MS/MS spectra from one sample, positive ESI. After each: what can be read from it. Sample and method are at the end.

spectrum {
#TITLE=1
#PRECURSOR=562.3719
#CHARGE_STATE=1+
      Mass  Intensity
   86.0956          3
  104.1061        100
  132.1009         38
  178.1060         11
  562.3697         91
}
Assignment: [M+H]+ of C32H51NO7; a weak lead is LDGCC 22:6, CCC=CCC=CCC=CCC=CCC=CCC=CCCC(=O)OCC(O)COC(OCC[N+](C)(C)C)C(=O)[O-] or something close to it. Eluted at 8.9 min.
Annotated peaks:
- 104.1061 C5H14NO+
- 132.1009 C6H14NO2+
- 178.1060 C7H16NO4+
- 562.3697 C32H52NO7+ precursor
Ranked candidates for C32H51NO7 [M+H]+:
- LDGCC 22:6, CCC=CCC=CCC=CCC=CCC=CCC=CCCC(=O)OCC(O)COC(OCC[N+](C)(C)C)C(=O)[O-] (66%)
- CCC=CCC=CCC=CCC=CCC=CCC=CCCC(=O)OC(CO)COC(OCC[N+](C)(C)C)C(=O)[O-] (in silico) (3%)
- not listed (31%)

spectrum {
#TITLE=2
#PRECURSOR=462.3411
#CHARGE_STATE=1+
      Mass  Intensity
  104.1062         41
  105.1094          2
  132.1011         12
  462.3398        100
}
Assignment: [M+H]+ of C24H47NO7; a weak lead is LDGCC 14:0, CCCCCCCCCCCCCC(=O)OCC(O)COC(OCC[N+](C)(C)C)C(=O)[O-] or something close to it. Eluted at 8.7 min.
Annotated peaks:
- 104.1062 C5H14NO+
- 132.1011 C6H14NO2+
- 462.3398 C24H48NO7+ precursor
Ranked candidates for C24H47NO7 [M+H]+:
- LDGCC 14:0, CCCCCCCCCCCCCC(=O)OCC(O)COC(OCC[N+](C)(C)C)C(=O)[O-] (63%)
- not listed (37%)

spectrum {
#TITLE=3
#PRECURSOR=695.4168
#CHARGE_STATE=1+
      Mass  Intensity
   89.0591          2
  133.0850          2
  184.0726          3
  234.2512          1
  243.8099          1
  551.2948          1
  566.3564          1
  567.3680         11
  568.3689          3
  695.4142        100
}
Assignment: [M+Na]+ of C32H64O14, probably CCCCCCCC(=O)OCCOCCOCCOCCOCCOCCOCCOCCOCCOCCOCCOCCO. Likely class: Fatty Acyls. Another ion of the same compound would help confirm this. Eluted at 8.3 min.
Annotated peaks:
- 89.0591 C4H9O2+ from *CCOCCO
- 133.0850 C6H13O3+ from *CCOCCOCCO
- 184.0726 C9H12O4+•
- 567.3680 C28H55O11+ from *CCOCCOCCOCCOCCOCCOCCOCCOCCOCCOC(=O)CCCCCCC
- 695.4142 C32H64NaO14+ precursor

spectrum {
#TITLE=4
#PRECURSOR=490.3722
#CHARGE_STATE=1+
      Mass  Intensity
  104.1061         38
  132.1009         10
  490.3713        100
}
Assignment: Likely LDGCC 16:0, CCCCCCCCCCCCCCCC(=O)OCC(O)COC(OCC[N+](C)(C)C)C(=O)[O-] or a close isomer (C26H51NO7, [M+H]+). Eluted at 9.2 min.
Annotated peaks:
- 104.1061 C5H14NO+
- 132.1009 C6H14NO2+
- 490.3713 C26H52NO7+ precursor
Ranked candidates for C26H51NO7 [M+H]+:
- LDGCC 16:0, CCCCCCCCCCCCCCCC(=O)OCC(O)COC(OCC[N+](C)(C)C)C(=O)[O-] (84%)
- not listed (16%)

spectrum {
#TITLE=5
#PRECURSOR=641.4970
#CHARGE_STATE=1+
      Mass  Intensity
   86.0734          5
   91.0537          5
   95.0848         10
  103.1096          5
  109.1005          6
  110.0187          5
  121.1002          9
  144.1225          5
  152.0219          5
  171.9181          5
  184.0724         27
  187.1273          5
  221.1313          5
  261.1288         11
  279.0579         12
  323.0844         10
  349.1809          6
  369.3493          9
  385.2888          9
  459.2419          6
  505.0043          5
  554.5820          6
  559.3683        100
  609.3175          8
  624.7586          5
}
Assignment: Tentative composition C37H69O8+. A better scan would help confirm this. Eluted at 9.0 min.

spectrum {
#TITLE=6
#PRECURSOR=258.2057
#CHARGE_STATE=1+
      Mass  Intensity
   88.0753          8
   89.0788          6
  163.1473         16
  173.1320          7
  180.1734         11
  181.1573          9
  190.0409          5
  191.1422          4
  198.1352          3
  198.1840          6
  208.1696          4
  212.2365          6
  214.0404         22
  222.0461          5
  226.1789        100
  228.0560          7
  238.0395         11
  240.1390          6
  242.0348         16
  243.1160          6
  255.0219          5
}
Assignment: C14H28NO3+; most likely C14H27NO3 as [M+H]+. No structure assigned. A better scan would help confirm this. Eluted at 8.0 min.
Annotated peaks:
- 88.0753 C4H10NO+ loss of C10H18O2
- 163.1473 C12H19+ loss of C2H9NO3
- 173.1320 C13H17+ loss of CH11NO3
- 180.1734 C12H22N+ loss of C2H6O3
- 181.1573 C12H21O+ loss of C2H7NO2
- 198.1840 C12H24NO+ loss of C2H4O2
- 226.1789 C13H24NO2+ loss of CH4O

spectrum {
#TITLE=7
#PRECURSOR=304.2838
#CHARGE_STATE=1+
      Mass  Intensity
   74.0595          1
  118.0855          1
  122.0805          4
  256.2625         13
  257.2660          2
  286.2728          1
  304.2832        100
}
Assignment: [M+H]+ of C17H37NO3; a weak lead is N,N-bis(2-hydroxyethyl)tridecan-1-amine oxide, CCCCCCCCCCCCC[N+]([O-])(CCO)CCO or something close to it. Likely class: Organonitrogen compounds. Eluted at 8.0 min.
Annotated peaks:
- 74.0595 C3H8NO+
- 118.0855 C5H12NO2+ loss of C12H26O
- 122.0805 C4H12NO3+ loss of C13H26
- 256.2625 C16H34NO+ loss of CH4O2
- 286.2728 C17H36NO2+ loss of H2O
- 304.2832 C17H38NO3+ precursor
Ranked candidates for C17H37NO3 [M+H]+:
- N,N-bis(2-hydroxyethyl)tridecan-1-amine oxide, CCCCCCCCCCCCC[N+]([O-])(CCO)CCO (69%)
- not listed (31%)

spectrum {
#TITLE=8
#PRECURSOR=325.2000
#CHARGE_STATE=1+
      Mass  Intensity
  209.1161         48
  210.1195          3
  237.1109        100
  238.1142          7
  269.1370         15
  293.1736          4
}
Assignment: C18H29O5+; most likely C18H28O5 as [M+H]+. No structure assigned. Eluted at 9.1 min.
Annotated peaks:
- 209.1161 C12H17O3+ loss of C6H12O2
- 237.1109 C13H17O4+ loss of C5H12O
- 269.1370 C14H21O5+ loss of C4H8

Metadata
Source given for the study: environmental samples
Instrument: LTQ Orbitrap Elite
Material: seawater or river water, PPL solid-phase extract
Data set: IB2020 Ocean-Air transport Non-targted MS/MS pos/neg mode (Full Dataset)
